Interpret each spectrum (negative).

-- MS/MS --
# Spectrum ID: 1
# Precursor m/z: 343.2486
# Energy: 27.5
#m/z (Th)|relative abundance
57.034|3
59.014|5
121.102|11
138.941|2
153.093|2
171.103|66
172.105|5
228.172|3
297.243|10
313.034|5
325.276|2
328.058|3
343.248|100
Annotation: Losses from the precursor: CH2O2 to 297.243. Formula candidates: C19H35O5- (55% of fragment height). If C19H35O5-: assigned ions: 171.103 C9H15O3-, 121.102 C9H13-, 59.014 C2H3O2-, 57.034 C3H5O-.

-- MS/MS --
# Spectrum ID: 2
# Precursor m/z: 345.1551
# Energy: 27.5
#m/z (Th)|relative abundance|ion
58.006|3|
59.014|60|C2H3O2-
71.014|32|C3H3O2-
72.993|2|C2HO3-
83.014|3|C4H3O2-
85.030|6|C4H5O2-
89.024|27|C3H5O3-
95.014|2|C5H3O2-
101.024|21|C4H5O3-
109.030|21|C6H5O2-
113.024|10|C5H5O3-
119.035|9|C4H7O4-
121.029|2|
136.017|20|C7H4O3-•
151.040|16|C8H7O3- loss of C8H18O5
165.092|12|C10H13O2- loss of C6H12O6
183.103|3|C10H15O3- loss of C6H10O5
239.071|5|
250.064|3|
267.066|29|
268.069|3|
282.090|26|
283.093|3|
297.079|2|
297.113|47|
298.117|5|
315.124|7|
345.155|100|precursor
Annotation: Likely formula C16H26O8 ([M-H]-, ion C16H25O8-). (p = 0.82).
Candidates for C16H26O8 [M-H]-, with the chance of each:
0.14 Rehmapicroside, CC1=C(C(=O)O)C(C)(C)CCC1OC1OC(CO)C(O)C(O)C1O
0.10 Oleuropeic acid 8-O-glucoside, CC(C)(OC1OC(CO)C(O)C(O)C1O)C1CC=C(C(=O)O)CC1
0.05 CC(=CCOC1OC(CO)C(O)C(O)C1O)CCC=C(C)C(=O)O
0.71 not listed

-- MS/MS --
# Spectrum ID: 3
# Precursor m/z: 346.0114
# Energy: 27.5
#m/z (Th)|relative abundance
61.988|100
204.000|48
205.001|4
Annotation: Unassigned.

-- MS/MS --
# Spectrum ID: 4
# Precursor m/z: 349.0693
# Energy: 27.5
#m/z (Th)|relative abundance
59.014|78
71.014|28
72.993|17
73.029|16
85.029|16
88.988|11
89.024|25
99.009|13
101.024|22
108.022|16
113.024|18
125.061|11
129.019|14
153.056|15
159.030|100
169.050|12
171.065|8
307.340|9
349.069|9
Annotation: By mass alone: 153.056 C8H9O3-, 129.019 C5H5O4-, 125.061 C7H9O2-, 113.024 C5H5O3-, 101.024 C4H5O3-, 99.009 C4H3O3-, 89.024 C3H5O3-, 85.029 C4H5O2-, 73.029 C3H5O2-, 72.993 C2HO3-, 71.014 C3H3O2-, 59.014 C2H3O2-.

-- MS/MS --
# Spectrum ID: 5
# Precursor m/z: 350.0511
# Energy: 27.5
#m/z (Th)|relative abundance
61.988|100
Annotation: Formula candidates: C15H12NO9- (94% of fragment height).

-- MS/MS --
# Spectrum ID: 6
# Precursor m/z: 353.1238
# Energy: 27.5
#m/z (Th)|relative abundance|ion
149.061|100|C9H9O2-
150.064|6|
Annotation: Tentatively C=CCc1ccc(O)c(OC2OC(COC(C)=O)C(O)C(O)C2O)c1 or a related isomer (C17H22O8, [M-H]-). (p = 0.50).

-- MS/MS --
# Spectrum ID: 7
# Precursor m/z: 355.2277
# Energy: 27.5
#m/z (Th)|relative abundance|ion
61.988|6|
70.012|4|
121.030|4|C7H5O2-
122.037|9|
135.045|24|C8H7O2-
147.082|4|
149.097|9|C10H13O-
161.097|9|C11H13O- loss of C12H18O2
163.076|4|C10H11O2- loss of C13H20O
163.113|56|C11H15O- loss of C12H16O2
164.084|18|C10H12O2-•
164.116|3|
165.092|8|C10H13O2- loss of C13H18O
177.092|83|C11H13O2- loss of C12H18O
178.099|22|
179.108|79|C11H15O2- loss of C12H16O
180.111|6|
191.107|14|C12H15O2- loss of C11H16O
193.087|8|C11H13O3- loss of C12H18
298.157|51|
299.160|9|
337.217|60|C23H29O2- loss of H2O
338.222|7|
340.204|97|
341.207|12|
355.228|100|precursor
Annotation: Likely formula C23H32O3 ([M-H]-, ion C23H31O3-). (p = 0.99).

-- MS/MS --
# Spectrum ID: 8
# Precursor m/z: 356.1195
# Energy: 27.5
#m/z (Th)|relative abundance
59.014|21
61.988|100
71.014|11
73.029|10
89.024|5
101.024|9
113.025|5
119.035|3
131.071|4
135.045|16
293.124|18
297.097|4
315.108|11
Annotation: Formula candidates: C12H22NO11- (83% of fragment height). If C12H22NO11-: fragments: 135.045 C8H7O2-, 113.025 C5H5O3-, 101.024 C4H5O3-, 89.024 C3H5O3-, 73.029 C3H5O2-, 71.014 C3H3O2-, 59.014 C2H3O2-.

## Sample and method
Source given for the study: Forsythia viridissima
Acquired on: Q Exactive
Study: Reference metabolome of Forsythia viridissima, several tissues, redundant spectra removed
